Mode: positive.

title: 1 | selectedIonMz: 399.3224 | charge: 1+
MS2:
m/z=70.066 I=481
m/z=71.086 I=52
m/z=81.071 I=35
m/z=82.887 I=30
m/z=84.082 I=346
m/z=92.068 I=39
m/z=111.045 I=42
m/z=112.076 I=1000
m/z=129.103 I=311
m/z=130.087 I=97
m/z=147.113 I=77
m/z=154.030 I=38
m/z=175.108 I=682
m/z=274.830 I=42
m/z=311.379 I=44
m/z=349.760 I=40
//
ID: Ion C22H43N2O4+, likely [M+H]+ of C22H42N2O4; structure open. RT = 16.3 min.
Peak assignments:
- m/z 175.108 C7H15N2O3+
- m/z 147.113 C6H15N2O2+
- m/z 130.087 C6H12NO2+
- m/z 129.103 C6H13N2O+
- m/z 112.076 C6H10NO+
- m/z 111.045 C6H7O2+
- m/z 84.082 C5H10N+
- m/z 71.086 C5H11+
- m/z 70.066 C4H8N+
Chance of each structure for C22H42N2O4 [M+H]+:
- CCCCCCCCCCCCCCC(=O)NC(CCCNC(C)=O)C(=O)O (in silico), p=0.08
- CCCCCCCCCCCCCCC(=O)NCCCC(NC(C)=O)C(=O)O (in silico), p=0.06
- other, p=0.86

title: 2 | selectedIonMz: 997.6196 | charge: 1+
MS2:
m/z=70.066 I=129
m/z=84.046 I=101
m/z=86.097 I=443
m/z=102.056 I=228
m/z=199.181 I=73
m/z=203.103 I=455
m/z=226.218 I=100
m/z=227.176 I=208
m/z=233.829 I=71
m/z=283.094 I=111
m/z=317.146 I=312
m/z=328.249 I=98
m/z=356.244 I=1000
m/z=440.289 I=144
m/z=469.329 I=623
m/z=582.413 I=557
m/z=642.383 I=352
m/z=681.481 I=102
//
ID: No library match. Formula: undetermined. Fragments with one fitting formula: 102.056 C4H8NO2+, 86.097 C5H12N+. Often a marker: 86.097 (leucine or isoleucine immonium); isomers are possible. RT = 16.3 min

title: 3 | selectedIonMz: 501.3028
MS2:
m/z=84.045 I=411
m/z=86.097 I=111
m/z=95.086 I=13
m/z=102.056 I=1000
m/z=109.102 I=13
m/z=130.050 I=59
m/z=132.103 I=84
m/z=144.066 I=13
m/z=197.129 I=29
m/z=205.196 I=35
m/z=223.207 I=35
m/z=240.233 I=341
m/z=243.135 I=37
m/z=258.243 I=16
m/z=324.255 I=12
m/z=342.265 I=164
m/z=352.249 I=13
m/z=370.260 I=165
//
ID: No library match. Formula candidates: C21H45N2O11+ (100% of fragment height). Fragments with one fitting formula: 132.103 C6H14NO2+, 130.050 C5H8NO3+, 102.056 C4H8NO2+, 86.097 C5H12N+, 84.045 C4H6NO+. Often a marker: 84.045 (glutamate or glutamine fragment); isomers are possible. RT = 16.2 min

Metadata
Sample origin: Bacillus amyloliquefaciens
Instrument: Q Exactive
Preparation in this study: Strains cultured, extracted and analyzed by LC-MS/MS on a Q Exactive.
This injection: strain: GZYCT-4
Data set: Tiny Earth JGI strains Batch 1
Accession: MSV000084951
